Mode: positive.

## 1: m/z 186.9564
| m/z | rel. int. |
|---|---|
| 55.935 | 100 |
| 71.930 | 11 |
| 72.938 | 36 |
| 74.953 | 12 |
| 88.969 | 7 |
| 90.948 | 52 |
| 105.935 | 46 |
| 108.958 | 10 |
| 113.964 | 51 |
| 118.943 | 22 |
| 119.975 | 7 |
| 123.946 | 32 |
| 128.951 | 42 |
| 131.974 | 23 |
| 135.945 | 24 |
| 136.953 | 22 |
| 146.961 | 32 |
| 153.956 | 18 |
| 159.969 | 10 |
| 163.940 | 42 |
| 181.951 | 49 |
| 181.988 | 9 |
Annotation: Likely inorganic or metal-containing ion. Eluted at 269 s.

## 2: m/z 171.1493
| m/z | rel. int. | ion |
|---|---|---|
| 55.055 | 8 | C4H7+ |
| 71.930 | 5 |  |
| 72.045 | 86 | C3H6NO+ loss of C6H13N |
| 72.937 | 2 |  |
| 78.997 | 2 |  |
| 83.086 | 26 | C6H11+ loss of C3H8N2O |
| 89.071 | 100 | C3H9N2O+ loss of C6H10 |
| 89.940 | 18 |  |
| 97.008 | 5 |  |
| 100.113 | 10 | C6H14N+ loss of C3H5NO |
| 107.951 | 17 |  |
| 112.956 | 2 |  |
| 125.961 | 13 |  |
| 130.008 | 3 |  |
| 130.966 | 22 |  |
| 142.146 | 8 |  |
| 146.962 | 2 |  |
| 148.018 | 4 |  |
| 148.977 | 61 |  |
| 171.149 | 89 | C9H19N2O+ precursor |
Annotation: [M+H]+ of C9H18N2O; a weak lead is 3-Cyclohexyl-1,1-dimethylurea, CN(C)C(=O)NC1CCCCC1 or something close to it. Eluted at 270 s.
Ranked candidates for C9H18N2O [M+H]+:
3-Cyclohexyl-1,1-dimethylurea, CN(C)C(=O)NC1CCCCC1, p=48%
something else, p=52%

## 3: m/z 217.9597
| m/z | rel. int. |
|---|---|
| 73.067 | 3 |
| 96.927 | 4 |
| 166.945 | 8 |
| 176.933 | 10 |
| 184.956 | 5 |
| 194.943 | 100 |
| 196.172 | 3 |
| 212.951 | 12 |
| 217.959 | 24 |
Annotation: Likely inorganic or metal-containing ion. Eluted at 270 s.

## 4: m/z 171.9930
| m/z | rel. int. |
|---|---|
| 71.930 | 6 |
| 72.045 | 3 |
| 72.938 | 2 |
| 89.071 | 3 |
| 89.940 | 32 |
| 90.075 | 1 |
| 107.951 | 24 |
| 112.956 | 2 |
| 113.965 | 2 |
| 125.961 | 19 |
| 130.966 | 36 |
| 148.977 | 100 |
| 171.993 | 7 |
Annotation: Likely inorganic or metal-containing ion. Eluted at 276 s.

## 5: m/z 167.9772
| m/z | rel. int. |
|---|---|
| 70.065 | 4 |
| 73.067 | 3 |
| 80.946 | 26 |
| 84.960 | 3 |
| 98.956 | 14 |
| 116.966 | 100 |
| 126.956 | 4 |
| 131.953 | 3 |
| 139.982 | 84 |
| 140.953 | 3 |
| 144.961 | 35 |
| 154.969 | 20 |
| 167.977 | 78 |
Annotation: Likely inorganic or metal-containing ion. Eluted at 276 s.

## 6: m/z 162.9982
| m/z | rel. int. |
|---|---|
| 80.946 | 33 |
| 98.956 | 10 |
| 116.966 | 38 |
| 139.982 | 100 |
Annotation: Likely inorganic or metal-containing ion. Eluted at 279 s.

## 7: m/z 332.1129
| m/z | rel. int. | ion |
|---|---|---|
| 142.086 | 4 | C7H12NO2+ |
| 162.092 | 9 | C10H12NO+ |
| 170.081 | 8 | C8H12NO3+ |
| 172.112 | 3 | C12H14N+ |
| 188.107 | 3 | C12H14NO+ |
| 191.094 | 3 |  |
| 192.101 | 3 |  |
| 194.118 | 22 |  |
| 200.107 | 7 | C13H14NO+ |
| 201.115 | 25 | C13H15NO+• |
| 216.102 | 3 | C13H14NO2+ |
| 217.109 | 4 | C13H15NO2+• |
| 227.094 | 3 |  |
| 228.102 | 8 | C14H14NO2+ |
| 244.096 | 8 | C14H14NO3+ loss of C3H4O3 |
| 245.104 | 6 | C14H15NO3+• |
| 254.082 | 3 | C15H12NO3+ loss of C2H6O3 |
| 255.089 | 8 | C15H13NO3+• |
| 272.092 | 34 | C15H14NO4+ loss of C2H4O2 |
| 273.099 | 11 | C15H15NO4+• |
| 290.102 | 21 | C15H16NO5+ loss of C2H2O |
| 332.113 | 100 | C17H18NO6+ precursor |
Annotation: Tentative composition C17H18NO6+. Eluted at 280 s.

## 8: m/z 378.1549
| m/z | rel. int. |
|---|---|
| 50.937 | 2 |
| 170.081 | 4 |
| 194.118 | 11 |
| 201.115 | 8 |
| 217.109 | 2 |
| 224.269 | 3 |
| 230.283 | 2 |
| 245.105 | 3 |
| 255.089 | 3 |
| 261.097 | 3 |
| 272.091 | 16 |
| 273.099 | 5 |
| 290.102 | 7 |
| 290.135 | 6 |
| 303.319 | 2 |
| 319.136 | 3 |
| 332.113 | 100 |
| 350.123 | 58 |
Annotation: Tentative composition C19H24NO7+. Eluted at 281 s.

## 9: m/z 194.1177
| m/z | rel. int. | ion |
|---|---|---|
| 58.066 | 23 | C3H8N+ |
| 76.912 | 3 |  |
| 79.905 | 3 |  |
| 127.126 | 3 |  |
| 135.044 | 87 | C8H7O2+ loss of C3H9N |
| 141.970 | 7 |  |
| 147.957 | 4 |  |
| 170.973 | 10 |  |
| 194.117 | 100 | C11H16NO2+ precursor |
Annotation: [M]+ of C11H16NO2; best candidate, uncertain: (4-carboxyphenyl)methyl-trimethylazanium, C[N+](C)(C)Cc1ccc(C(=O)O)cc1. Eluted at 282 s.
Ranked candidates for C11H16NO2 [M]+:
(4-carboxyphenyl)methyl-trimethylazanium, C[N+](C)(C)Cc1ccc(C(=O)O)cc1, p=56%
(3-carboxyphenyl)methyl-trimethylazanium, C[N+](C)(C)Cc1cccc(C(=O)O)c1, p=6%
something else, p=38%

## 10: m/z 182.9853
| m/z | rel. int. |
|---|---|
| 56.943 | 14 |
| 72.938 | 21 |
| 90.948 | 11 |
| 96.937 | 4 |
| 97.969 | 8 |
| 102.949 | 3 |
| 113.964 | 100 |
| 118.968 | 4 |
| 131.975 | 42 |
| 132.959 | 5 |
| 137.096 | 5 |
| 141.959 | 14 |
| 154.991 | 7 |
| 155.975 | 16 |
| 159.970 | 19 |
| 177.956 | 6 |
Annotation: Likely inorganic or metal-containing ion. Eluted at 282 s.

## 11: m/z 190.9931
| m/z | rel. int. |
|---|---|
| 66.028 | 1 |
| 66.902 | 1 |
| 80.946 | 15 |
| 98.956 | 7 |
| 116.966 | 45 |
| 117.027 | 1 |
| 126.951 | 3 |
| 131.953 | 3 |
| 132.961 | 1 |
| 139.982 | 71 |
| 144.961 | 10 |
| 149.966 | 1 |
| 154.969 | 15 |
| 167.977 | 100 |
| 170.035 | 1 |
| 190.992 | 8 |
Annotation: Likely inorganic or metal-containing ion. Eluted at 283 s.

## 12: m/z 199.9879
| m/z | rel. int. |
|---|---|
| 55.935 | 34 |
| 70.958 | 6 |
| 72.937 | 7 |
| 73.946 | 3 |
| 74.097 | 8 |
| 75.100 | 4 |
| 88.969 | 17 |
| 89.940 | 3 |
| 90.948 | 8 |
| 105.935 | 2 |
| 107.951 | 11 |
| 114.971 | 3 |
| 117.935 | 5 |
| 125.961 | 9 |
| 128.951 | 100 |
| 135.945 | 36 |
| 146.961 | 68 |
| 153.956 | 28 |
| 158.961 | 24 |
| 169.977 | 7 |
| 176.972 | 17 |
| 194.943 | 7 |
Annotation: Likely inorganic or metal-containing ion. Eluted at 288 s.

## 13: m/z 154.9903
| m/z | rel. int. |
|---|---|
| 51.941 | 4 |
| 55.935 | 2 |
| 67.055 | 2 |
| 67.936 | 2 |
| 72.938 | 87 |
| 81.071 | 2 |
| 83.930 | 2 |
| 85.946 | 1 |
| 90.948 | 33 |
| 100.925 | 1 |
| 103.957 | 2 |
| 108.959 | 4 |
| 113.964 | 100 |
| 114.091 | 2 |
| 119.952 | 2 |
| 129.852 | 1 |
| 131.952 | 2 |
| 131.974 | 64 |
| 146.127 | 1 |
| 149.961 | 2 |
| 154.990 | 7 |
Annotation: Likely inorganic or metal-containing ion. Eluted at 289 s.

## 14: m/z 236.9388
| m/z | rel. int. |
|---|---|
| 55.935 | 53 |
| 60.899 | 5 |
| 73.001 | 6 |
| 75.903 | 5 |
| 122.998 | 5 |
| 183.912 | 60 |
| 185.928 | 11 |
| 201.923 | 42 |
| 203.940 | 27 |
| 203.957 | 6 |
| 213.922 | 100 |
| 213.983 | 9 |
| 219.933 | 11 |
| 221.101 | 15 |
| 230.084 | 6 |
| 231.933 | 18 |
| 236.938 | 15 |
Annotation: Likely inorganic or metal-containing ion. Eluted at 298 s.

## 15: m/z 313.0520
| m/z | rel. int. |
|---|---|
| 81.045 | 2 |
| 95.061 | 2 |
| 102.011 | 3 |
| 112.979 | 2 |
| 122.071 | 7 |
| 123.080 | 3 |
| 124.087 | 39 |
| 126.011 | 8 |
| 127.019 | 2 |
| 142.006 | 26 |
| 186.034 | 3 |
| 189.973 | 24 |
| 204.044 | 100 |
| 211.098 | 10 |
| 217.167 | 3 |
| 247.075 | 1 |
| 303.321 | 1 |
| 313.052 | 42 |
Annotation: The ion is C12H14ClN4O2S+. Eluted at 302 s.

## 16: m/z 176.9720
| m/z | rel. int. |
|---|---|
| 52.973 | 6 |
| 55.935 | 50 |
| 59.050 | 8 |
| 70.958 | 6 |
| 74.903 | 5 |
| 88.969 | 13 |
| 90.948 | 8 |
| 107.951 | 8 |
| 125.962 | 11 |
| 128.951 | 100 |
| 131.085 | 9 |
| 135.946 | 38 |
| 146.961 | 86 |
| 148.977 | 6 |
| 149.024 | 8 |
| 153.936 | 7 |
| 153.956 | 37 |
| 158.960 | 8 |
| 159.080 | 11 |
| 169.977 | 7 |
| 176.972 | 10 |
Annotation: Likely inorganic or metal-containing ion. Eluted at 307 s.

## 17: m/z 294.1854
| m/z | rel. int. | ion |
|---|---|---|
| 58.066 | 100 | C3H8N+ |
| 63.081 | 5 |  |
| 84.081 | 40 | C5H10N+ |
| 118.887 | 5 |  |
| 216.094 | 9 |  |
| 231.117 | 9 | C18H15+ loss of C2H9NO |
| 249.127 | 7 |  |
| 255.796 | 5 |  |
| 276.175 | 58 | C20H22N+ loss of H2O |
Annotation: [M+H]+ of C20H23NO; best candidate, uncertain: E-10-Hydroxyamitriptyline, CN(C)CCC=C1c2ccccc2CC(O)c2ccccc21. Class: Dibenzocycloheptenes. Eluted at 314 s.
Ranked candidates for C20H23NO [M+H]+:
E-10-Hydroxyamitriptyline, CN(C)CCC=C1c2ccccc2CC(O)c2ccccc21, p=69%
CN(C)CCCC1(O)c2ccccc2C=Cc2ccccc21, p=7%
something else, p=24%

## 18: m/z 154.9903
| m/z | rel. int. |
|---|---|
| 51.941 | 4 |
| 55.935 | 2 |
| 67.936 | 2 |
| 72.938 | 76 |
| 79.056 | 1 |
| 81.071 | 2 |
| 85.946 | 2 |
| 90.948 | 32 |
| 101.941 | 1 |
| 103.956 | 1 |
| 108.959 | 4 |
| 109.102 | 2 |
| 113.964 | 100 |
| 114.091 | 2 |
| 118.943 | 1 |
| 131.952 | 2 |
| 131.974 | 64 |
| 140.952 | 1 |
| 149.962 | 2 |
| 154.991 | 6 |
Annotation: Likely inorganic or metal-containing ion. Eluted at 318 s.

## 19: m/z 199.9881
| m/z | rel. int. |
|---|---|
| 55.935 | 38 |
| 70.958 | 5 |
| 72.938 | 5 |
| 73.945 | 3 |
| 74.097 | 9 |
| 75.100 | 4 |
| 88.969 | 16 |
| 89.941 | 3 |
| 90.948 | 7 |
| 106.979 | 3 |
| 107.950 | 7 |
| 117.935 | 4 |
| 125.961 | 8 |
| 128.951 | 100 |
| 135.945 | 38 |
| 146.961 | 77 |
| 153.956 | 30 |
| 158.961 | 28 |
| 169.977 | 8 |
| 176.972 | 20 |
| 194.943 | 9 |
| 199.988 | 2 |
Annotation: Likely inorganic or metal-containing ion. Eluted at 320 s.

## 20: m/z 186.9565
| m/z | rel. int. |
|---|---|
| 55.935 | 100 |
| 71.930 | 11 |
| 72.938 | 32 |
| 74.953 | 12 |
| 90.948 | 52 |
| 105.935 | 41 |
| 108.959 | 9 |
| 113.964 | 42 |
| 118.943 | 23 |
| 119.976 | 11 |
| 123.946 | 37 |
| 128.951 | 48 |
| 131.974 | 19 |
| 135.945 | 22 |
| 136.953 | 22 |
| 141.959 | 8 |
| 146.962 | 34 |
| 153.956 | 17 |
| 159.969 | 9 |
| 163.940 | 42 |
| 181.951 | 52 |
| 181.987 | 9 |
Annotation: Likely inorganic or metal-containing ion. Eluted at 321 s.

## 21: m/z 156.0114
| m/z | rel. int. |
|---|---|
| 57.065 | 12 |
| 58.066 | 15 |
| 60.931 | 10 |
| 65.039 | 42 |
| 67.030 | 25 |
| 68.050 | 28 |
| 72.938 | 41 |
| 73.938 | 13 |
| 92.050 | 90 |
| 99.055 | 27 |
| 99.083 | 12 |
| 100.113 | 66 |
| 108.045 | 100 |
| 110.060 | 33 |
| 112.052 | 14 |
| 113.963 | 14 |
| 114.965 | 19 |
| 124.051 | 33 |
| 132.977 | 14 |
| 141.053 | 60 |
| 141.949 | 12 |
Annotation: C6H6NO2S+; most likely C6H5NO2S as [M+H]+. No structure assigned. Eluted at 333 s.

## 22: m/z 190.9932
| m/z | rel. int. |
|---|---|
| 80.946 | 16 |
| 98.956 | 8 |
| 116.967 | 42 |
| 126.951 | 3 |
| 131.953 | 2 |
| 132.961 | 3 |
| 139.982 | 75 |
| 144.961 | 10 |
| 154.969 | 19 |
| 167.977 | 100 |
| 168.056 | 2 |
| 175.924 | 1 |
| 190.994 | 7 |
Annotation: Likely inorganic or metal-containing ion. Eluted at 333 s.

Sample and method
MS platform: Q Exactive HF
Preparation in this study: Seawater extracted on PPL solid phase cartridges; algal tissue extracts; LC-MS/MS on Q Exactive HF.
Run details: run type: pooled QC
Data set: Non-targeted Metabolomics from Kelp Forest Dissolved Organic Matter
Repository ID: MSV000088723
